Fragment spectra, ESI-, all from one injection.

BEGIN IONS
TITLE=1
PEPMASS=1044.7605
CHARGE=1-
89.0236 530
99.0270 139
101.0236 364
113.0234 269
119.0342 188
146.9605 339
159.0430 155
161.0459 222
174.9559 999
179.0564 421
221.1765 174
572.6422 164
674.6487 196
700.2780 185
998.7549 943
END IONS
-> The ion is C57H106NO15-. RT = 13.8 min Energy setting: 25.

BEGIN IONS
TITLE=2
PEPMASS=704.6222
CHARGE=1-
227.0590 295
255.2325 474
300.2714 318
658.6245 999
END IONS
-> Ion formula probably C44H82NO5-. This scan alone may not settle the call. RT = 13.8 min Energy setting: 25.

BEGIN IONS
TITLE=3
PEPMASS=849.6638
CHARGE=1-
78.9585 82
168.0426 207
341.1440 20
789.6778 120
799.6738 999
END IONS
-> Ion formula probably C47H95ClN2O6P-. RT = 13.8 min Energy setting: 25.

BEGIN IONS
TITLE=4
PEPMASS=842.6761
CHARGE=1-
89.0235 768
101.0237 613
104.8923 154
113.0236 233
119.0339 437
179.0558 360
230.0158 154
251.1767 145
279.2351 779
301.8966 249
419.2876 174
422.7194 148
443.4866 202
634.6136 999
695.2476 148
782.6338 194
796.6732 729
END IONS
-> The ion is C48H92NO10-. RT = 13.8 min Energy setting: 25.

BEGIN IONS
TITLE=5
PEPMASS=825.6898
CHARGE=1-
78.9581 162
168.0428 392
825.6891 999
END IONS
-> C48H94N2O6P-; most likely C48H95N2O6P as [M-H]-. No structure assigned. This scan alone may not settle the call. RT = 13.8 min Energy setting: 25.
Annotated peaks: 168.0428: C4H11NO4P- | 825.6891: C48H94N2O6P- precursor

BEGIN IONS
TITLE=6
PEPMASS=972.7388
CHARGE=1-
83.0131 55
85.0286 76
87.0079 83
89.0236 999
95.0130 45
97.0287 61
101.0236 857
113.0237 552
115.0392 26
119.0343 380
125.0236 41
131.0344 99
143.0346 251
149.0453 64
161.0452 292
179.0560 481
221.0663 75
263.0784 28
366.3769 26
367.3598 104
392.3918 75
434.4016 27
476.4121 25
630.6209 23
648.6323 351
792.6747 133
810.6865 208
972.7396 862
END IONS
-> The ion is C54H102NO13-. RT = 13.8 min Energy setting: 25.

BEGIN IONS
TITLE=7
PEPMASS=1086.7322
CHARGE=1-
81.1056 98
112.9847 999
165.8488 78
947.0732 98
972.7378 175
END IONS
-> The ion is C56H105NNaO17-. This ion alone may not settle the call. RT = 13.8 min Energy setting: 25.

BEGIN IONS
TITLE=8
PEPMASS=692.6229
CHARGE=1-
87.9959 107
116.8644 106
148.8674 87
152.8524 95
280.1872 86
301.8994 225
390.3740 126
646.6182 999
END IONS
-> The ion is C43H82NO5-. This scan alone may not settle the call. RT = 13.9 min Energy setting: 25.
Annotated peaks: 646.6182: C42H80NO3- (loss of CH2O2)

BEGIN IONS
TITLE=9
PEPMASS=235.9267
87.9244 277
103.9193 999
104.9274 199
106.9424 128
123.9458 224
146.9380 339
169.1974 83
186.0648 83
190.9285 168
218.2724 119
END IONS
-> Reads as inorganic or metal-containing ion. RT = 13.9 min Energy setting: 25.

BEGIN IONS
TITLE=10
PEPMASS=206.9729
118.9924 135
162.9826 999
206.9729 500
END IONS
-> Reads as inorganic or metal-containing ion. This scan alone may not settle the call. RT = 13.9 min Energy setting: 25.

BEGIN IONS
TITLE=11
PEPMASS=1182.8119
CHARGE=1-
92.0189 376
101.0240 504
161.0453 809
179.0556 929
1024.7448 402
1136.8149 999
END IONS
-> The ion is C61H116NO20-. This scan alone may not settle the call. RT = 13.9 min Energy setting: 25.

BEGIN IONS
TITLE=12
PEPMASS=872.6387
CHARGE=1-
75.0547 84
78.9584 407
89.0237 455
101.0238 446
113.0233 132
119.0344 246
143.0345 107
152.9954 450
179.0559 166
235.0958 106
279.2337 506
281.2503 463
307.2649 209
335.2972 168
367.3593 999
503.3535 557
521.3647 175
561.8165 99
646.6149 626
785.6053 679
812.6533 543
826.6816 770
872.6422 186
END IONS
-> C48H91NO10P-; most likely C48H92NO10P as [M-H]-. No structure assigned. The spectrum may be mixed. RT = 13.9 min Energy setting: 25.
Annotated peaks: 78.9584: O3P- | 101.0238: C4H5O3- | 119.0344: C4H7O4- | 143.0345: C6H7O4- | 152.9954: C3H6O5P- | 179.0559: C6H11O6- | 279.2337: C18H31O2- | 281.2503: C18H33O2- | 307.2649: C20H35O2- | 335.2972: C22H39O2- | 367.3593: C24H47O2- | 503.3535: C27H52O6P- | 521.3647: C30H52NO4P-• | 646.6149: C42H80NO3- | 872.6422: C48H91NO10P- precursor

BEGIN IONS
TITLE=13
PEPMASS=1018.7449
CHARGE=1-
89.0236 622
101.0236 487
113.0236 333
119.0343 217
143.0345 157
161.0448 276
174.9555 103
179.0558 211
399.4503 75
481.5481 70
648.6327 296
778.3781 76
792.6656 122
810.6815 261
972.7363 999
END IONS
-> The ion is C55H104NO15-. RT = 13.9 min Energy setting: 25.

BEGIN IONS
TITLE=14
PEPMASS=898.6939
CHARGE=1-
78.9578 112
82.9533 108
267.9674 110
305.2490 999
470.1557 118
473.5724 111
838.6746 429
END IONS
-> C51H97NO9P-; most likely C50H96NO7P as [M+HCOO]-. No structure assigned. This scan alone may not settle the call. RT = 13.9 min Energy setting: 25.
Annotated peaks: 305.2490: C20H33O2-

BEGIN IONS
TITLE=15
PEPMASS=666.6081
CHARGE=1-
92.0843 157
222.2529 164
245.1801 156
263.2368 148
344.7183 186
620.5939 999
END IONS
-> The ion is C41H80NO5-. This scan alone may not settle the call. RT = 13.9 min Energy setting: 25.

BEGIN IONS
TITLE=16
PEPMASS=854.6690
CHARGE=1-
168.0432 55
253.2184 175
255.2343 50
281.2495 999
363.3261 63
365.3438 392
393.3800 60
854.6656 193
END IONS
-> C49H93NO8P-; most likely C49H94NO8P as [M-H]-. No structure assigned. RT = 13.9 min Energy setting: 25.
Annotated peaks: 168.0432: C4H11NO4P- | 253.2184: C16H29O2- | 255.2343: C16H31O2- | 281.2495: C18H33O2- | 365.3438: C24H45O2- | 854.6656: C49H93NO8P- precursor
Structure candidates for C49H94NO8P [M-H]-, most likely first: CCCCCCCCC=CCCCCCCCCCCCCCC(=O)OCC(COP(=O)(O)OCCN(C)C)OC(=O)CCCCCCCC=CCCCCCCCC (0.08) | CCCCCCC=CCCCCCCCCCC(=O)OCC(COP(=O)(O)OCCN(C)C)OC(=O)CCCCCCCCCCCCCC=CCCCCCCCC (0.07) | something else (0.85)

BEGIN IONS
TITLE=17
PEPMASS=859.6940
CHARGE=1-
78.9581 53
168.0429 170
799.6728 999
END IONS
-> C48H96N2O8P-; most likely C47H95N2O6P as [M+HCOO]-. No structure assigned. RT = 14.0 min Energy setting: 25.
Annotated peaks: 168.0429: C4H11NO4P- | 799.6728: C46H92N2O6P- (loss of C2H4O2)

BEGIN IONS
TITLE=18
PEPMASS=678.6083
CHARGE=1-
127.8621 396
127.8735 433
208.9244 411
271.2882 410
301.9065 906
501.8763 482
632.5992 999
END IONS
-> Reads as inorganic or metal-containing ion. RT = 14.0 min Energy setting: 25.

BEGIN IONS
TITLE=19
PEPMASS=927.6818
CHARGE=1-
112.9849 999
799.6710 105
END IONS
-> The ion is C49H97N2NaO10P-. This ion alone may not settle the call. RT = 14.0 min Energy setting: 25.

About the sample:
Species: Homo sapiens
Instrument: ABI Sciex 6600 TripleTOF
Study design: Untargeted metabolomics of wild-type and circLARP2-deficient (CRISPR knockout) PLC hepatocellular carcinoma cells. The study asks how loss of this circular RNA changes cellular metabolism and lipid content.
Material: Cultured cells
Genotype: circLARP2 knockout
Strain: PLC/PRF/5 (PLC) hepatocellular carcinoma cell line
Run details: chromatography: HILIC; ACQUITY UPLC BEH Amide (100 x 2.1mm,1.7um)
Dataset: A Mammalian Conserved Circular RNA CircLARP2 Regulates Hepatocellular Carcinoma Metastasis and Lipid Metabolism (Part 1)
